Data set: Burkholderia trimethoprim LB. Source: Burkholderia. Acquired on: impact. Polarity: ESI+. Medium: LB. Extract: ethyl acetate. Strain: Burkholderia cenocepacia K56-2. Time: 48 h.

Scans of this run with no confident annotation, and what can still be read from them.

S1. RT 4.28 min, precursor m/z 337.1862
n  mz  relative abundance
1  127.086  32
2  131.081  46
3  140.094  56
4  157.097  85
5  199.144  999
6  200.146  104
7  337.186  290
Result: Ranked ion formulas (unconfirmed): C16H25N4O4+ (89% of fragment height).

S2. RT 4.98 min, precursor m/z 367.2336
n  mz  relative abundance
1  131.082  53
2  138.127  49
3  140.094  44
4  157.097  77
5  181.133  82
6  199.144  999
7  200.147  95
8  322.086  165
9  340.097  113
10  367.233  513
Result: Ranked ion formulas (unconfirmed): C18H31N4O4+ (68% of fragment height).

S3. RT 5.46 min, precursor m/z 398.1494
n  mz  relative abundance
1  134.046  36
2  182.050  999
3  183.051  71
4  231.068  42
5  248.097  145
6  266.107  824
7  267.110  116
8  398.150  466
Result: [M+H]+ of C16H23N5O5S; best candidate, uncertain: 2-Methylthioribosyl-trans-zeatin, CSc1nc(NCC=C(C)CO)c2ncn(C3OC(CO)C(O)C3O)c2n1.
Peak assignments: 182.050 C6H8N5S+; 266.107 C11H16N5OS+; 398.150 C16H24N5O5S+ precursor
Possible structures for C16H23N5O5S [M+H]+ (probability): 2-Methylthioribosyl-trans-zeatin, CSc1nc(NCC=C(C)CO)c2ncn(C3OC(CO)C(O)C3O)c2n1 70%; other 30%

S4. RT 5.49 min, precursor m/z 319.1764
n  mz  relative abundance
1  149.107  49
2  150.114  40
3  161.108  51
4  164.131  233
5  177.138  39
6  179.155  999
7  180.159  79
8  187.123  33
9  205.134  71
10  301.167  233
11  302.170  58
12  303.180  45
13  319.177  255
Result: Likely formula C16H22N4O3 ([M+H]+, ion C16H23N4O3+).
Peak assignments: 149.107 C9H13N2+; 164.131 C10H16N2+•; 179.155 C11H19N2+; 319.177 C16H23N4O3+ precursor

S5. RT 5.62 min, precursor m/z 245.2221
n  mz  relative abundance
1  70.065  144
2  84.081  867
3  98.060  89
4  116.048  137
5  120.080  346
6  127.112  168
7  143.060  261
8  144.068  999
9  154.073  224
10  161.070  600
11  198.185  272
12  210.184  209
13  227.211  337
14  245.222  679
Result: Best ion formula, uncertain: C13H29N2O2+.
Peak assignments: 70.065 C4H8N+; 84.081 C5H10N+; 98.060 C5H8NO+; 120.080 C8H10N+; 127.112 C8H15O+; 198.185 C12H24NO+ (CH5NO lost); 210.184 C13H24NO+ (H2O + NH3 lost); 227.211 C13H27N2O+ (H2O lost); 245.222 C13H29N2O2+ precursor

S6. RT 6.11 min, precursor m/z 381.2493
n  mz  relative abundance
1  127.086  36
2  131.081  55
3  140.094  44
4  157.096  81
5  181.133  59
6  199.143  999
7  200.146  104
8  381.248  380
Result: Best ion formula, uncertain: C19H33N4O4+.
Peak assignments: 131.081 C5H11N2O2+; 157.096 C7H13N2O2+; 181.133 C10H17N2O+; 199.143 C10H19N2O2+; 381.248 C19H33N4O4+ precursor

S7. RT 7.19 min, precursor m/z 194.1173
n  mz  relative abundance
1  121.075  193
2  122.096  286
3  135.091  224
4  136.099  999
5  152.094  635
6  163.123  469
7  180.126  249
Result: Best ion formula, uncertain: C11H16NO2+. Much of the strong signal is not assigned to this ion.

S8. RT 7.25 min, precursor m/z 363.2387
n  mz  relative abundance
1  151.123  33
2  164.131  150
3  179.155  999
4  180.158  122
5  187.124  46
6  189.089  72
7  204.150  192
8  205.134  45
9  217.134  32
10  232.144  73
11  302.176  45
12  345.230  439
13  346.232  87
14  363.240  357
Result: Best ion formula, uncertain: C19H31N4O3+.
Peak assignments: 164.131 C10H16N2+•; 179.155 C11H19N2+; 232.144 C13H18N3O+; 363.240 C19H31N4O3+ precursor

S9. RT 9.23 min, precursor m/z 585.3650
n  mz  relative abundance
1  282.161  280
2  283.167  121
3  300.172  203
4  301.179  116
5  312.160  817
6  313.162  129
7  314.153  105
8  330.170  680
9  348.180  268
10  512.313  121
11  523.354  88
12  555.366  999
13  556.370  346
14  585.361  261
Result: Ranked ion formulas (unconfirmed): C30H54N2O7P+ (93% of fragment height).

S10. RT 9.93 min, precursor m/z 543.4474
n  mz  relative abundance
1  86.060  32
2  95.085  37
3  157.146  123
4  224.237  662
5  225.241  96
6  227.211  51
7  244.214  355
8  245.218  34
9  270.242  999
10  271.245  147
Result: Ranked ion formulas (unconfirmed): C34H59N2O3+ (83% of fragment height).

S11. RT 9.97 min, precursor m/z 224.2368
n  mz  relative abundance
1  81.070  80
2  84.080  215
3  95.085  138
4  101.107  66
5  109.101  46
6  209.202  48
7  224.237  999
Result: Likely formula C15H29N ([M+H]+, ion C15H30N+).
Peak assignments: 81.070 C6H9+; 84.080 C5H10N+; 95.085 C7H11+; 109.101 C8H13+; 224.237 C15H30N+ precursor

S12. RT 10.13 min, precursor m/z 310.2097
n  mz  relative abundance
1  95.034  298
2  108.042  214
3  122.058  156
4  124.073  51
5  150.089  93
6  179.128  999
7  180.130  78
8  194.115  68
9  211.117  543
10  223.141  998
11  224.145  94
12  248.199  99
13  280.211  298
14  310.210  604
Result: Best ion formula, uncertain: C14H29N3NaO3+. This ion alone may not settle the call.
Peak assignments: 108.042 C4H7NNaO+; 122.058 C5H9NNaO+; 124.073 C5H11NNaO+; 150.089 C7H13NNaO+; 194.115 C9H17NNaO2+; 223.141 C10H20N2NaO2+ (C4H9NO lost); 310.210 C14H29N3NaO3+ precursor

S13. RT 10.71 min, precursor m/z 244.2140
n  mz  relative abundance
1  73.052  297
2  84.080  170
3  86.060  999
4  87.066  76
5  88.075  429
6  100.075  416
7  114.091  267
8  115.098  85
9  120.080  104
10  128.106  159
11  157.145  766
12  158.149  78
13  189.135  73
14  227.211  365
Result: Unassigned.

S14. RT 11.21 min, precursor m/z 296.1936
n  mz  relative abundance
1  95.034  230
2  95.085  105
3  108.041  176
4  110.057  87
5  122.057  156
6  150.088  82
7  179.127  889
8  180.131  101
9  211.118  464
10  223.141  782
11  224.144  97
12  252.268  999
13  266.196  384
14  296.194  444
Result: By mass alone: 95.085 C7H11+.

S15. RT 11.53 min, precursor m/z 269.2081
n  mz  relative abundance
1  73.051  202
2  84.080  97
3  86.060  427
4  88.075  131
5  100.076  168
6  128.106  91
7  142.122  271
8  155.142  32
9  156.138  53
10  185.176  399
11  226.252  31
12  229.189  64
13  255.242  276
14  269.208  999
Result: No confident match or formula.

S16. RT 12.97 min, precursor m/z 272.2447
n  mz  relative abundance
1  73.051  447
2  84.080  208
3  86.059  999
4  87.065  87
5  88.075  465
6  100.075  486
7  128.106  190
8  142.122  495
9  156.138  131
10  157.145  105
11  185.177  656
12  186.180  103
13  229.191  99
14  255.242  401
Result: No annotation.

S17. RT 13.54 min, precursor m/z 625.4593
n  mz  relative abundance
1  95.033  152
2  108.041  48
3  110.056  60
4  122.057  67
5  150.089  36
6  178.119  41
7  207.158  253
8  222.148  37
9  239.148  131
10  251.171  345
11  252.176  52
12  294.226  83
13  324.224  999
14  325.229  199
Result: Best ion formula, uncertain: C30H62N6NaO6+.
Peak assignments: 122.057 C5H9NNaO+

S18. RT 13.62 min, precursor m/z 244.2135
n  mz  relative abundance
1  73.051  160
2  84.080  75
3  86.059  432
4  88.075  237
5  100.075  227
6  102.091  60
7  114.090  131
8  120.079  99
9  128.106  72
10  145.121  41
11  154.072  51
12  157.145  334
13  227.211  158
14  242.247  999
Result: No confident match or formula.

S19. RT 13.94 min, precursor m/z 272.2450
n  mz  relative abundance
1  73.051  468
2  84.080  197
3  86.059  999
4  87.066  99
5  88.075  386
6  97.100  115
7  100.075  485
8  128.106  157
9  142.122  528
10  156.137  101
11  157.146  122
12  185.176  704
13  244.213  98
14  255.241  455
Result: Unassigned.

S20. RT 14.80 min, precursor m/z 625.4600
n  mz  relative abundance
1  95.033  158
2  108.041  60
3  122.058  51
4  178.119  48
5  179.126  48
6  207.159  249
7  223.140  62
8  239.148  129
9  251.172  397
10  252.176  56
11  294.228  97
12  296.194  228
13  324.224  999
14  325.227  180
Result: Best ion formula, uncertain: C30H62N6NaO6+.
Peak assignments: 108.041 C4H7NNaO+; 122.058 C5H9NNaO+; 178.119 C9H17NNaO+; 294.228 C15H28N5O+

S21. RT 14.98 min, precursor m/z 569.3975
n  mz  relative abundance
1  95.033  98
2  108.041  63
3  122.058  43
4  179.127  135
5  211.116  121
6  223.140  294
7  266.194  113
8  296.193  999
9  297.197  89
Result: Best ion formula, uncertain: C26H54N6NaO6+.
Peak assignments: 179.127 C8H19O4+

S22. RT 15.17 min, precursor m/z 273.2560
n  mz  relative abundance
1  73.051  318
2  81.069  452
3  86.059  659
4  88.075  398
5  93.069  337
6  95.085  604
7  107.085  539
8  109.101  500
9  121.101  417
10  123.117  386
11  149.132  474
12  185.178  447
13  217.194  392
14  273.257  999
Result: Losses from the precursor: C4H8 to 217.194. By mass alone: 149.132 C11H17+, 123.117 C9H15+, 121.101 C9H13+, 109.101 C8H13+, 107.085 C8H11+, 95.085 C7H11+, 93.069 C7H9+, 81.069 C6H9+.

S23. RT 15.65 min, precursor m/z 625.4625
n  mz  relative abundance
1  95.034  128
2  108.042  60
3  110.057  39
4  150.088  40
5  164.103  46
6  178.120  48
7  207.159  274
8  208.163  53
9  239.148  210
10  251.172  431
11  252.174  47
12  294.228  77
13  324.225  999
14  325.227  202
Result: Best ion formula, uncertain: C30H62N6NaO6+.
Peak assignments: 95.034 C2H7O4+; 108.042 C4H7NNaO+; 150.088 C7H13NNaO+; 178.120 C9H17NNaO+; 251.172 C12H24N2NaO2+

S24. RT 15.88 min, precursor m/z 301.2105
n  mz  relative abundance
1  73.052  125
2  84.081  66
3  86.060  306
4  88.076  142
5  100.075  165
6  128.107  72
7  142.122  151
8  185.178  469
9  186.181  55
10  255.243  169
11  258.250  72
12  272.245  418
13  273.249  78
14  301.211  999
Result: By mass alone: 142.122 C8H16NO+, 128.107 C7H14NO+, 88.076 C4H10NO+, 86.060 C4H8NO+, 84.081 C5H10N+.

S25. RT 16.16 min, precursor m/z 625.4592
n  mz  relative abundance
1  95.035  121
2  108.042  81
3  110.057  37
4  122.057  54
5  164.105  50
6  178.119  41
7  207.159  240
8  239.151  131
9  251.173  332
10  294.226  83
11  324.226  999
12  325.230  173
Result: Best ion formula, uncertain: C30H62N6NaO6+.
Peak assignments: 108.042 C4H7NNaO+; 122.057 C5H9NNaO+; 178.119 C9H17NNaO+; 251.173 C12H24N2NaO2+

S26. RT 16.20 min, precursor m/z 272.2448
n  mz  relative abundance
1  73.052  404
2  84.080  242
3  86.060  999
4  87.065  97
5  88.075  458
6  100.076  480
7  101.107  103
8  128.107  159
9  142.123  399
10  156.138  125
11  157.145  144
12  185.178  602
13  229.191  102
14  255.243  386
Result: By mass alone: 101.107 C5H13N2+.

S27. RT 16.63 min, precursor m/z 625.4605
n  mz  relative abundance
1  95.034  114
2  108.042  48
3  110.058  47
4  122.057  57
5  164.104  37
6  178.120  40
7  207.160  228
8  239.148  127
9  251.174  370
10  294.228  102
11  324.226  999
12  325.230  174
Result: Best ion formula, uncertain: C30H62N6NaO6+.
Peak assignments: 95.034 C2H7O4+; 108.042 C4H7NNaO+; 110.058 C4H9NNaO+; 122.057 C5H9NNaO+; 207.160 C11H19N4+; 251.174 C14H23N2O2+; 294.228 C15H28N5O+

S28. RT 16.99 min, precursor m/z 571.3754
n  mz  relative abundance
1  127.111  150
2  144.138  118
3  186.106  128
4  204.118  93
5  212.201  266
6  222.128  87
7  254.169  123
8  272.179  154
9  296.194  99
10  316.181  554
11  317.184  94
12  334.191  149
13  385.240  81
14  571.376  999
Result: By mass alone: 144.138 C8H18NO+, 127.111 C8H15O+.

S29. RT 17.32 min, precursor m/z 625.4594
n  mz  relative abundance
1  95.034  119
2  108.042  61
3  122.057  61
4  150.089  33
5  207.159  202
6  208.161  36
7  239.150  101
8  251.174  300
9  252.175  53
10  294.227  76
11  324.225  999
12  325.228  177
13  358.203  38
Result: Best ion formula, uncertain: C30H62N6NaO6+.
Peak assignments: 108.042 C4H7NNaO+; 122.057 C5H9NNaO+; 251.174 C14H23N2O2+
